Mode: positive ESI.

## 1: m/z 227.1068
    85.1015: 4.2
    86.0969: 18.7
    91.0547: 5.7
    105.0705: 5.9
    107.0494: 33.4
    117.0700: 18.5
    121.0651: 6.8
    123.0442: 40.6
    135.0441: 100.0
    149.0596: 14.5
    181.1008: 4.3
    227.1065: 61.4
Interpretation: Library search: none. No formula scored well. Small ions: 123.0442 C7H7O2+, 121.0651 C8H9O+, 117.0700 C9H9+, 107.0494 C7H7O+, 105.0705 C8H9+, 91.0547 C7H7+, 86.0969 C5H12N+. Eluted at 391 s.

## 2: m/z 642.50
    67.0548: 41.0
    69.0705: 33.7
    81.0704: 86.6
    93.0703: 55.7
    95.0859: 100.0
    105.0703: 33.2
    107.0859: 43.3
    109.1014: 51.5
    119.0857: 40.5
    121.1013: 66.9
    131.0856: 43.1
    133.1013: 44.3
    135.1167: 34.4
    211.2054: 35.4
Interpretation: Ion formula probably C37H69O8+. What was isolated is the M+1 isotope of that ion. Eluted at 389 s.

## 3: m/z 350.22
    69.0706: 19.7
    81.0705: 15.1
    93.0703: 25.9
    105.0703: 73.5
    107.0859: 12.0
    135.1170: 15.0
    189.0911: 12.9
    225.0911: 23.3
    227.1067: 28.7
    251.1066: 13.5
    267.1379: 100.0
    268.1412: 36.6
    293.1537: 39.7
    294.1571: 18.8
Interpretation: Ion C24H29O2+, likely [M+H]+ of C24H28O2; structure open. What was isolated is the M+1 isotope of that ion. Eluted at 386 s.

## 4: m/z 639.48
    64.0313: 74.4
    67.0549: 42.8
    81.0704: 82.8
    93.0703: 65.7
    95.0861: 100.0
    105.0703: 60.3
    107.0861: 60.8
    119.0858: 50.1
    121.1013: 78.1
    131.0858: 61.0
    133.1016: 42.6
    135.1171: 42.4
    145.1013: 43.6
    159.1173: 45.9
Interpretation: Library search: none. No formula scored well. Small ions: 159.1173 C12H15+, 145.1013 C11H13+, 135.1171 C10H15+, 133.1016 C10H13+, 131.0858 C10H11+, 121.1013 C9H13+, 119.0858 C9H11+, 107.0861 C8H11+, 105.0703 C8H9+, 95.0861 C7H11+, 93.0703 C7H9+, 81.0704 C6H9+, 67.0549 C5H7+. Eluted at 389 s.

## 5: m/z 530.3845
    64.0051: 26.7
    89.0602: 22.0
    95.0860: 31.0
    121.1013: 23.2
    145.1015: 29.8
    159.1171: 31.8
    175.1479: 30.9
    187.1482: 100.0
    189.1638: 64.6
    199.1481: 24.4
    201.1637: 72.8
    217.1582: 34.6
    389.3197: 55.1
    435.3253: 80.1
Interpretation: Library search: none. No formula scored well. Small ions: 159.1171 C12H15+, 145.1015 C11H13+, 121.1013 C9H13+, 95.0860 C7H11+, 89.0602 C4H9O2+. Eluted at 387 s.

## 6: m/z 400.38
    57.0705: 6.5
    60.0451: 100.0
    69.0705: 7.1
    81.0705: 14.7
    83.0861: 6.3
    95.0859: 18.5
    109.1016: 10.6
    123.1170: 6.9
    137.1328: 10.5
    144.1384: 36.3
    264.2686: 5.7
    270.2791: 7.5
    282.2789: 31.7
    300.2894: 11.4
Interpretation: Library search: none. No formula scored well. Small ions: 144.1384 C8H18NO+, 137.1328 C10H17+, 123.1170 C9H15+, 109.1016 C8H13+, 95.0859 C7H11+, 83.0861 C6H11+, 81.0705 C6H9+, 69.0705 C5H9+, 60.0451 C2H6NO+, 57.0705 C4H9+. Eluted at 385 s.

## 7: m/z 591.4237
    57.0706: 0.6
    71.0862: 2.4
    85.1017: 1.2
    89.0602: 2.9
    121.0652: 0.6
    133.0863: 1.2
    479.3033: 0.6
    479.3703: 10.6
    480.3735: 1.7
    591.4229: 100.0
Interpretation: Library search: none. No formula scored well. Small ions: 133.0863 C6H13O3+, 121.0652 C8H9O+, 89.0602 C4H9O2+, 85.1017 C6H13+, 71.0862 C5H11+. Eluted at 386 s.

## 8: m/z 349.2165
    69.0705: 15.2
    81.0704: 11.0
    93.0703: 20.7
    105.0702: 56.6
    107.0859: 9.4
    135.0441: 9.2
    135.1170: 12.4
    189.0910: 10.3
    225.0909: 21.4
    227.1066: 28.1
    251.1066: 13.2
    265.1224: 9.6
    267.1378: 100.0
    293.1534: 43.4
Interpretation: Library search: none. No formula scored well. Small ions: 135.1170 C10H15+, 107.0859 C8H11+, 105.0702 C8H9+, 93.0703 C7H9+, 81.0704 C6H9+, 69.0705 C5H9+. Eluted at 386 s.

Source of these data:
Sample origin: Euphorbiaceae
MS platform: Q-Exactive Plus
Preparation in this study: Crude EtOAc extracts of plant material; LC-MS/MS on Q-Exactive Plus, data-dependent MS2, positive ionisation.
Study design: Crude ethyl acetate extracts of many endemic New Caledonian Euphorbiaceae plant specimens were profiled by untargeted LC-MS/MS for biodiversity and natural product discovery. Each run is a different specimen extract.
Setting: New Caledonia
Extract: ethyl acetate
Method: Q-Exactive Plus, ddMS2, positive mode
Material: plant crude extract
Project: New Caledonian Euphorbiaceae part2
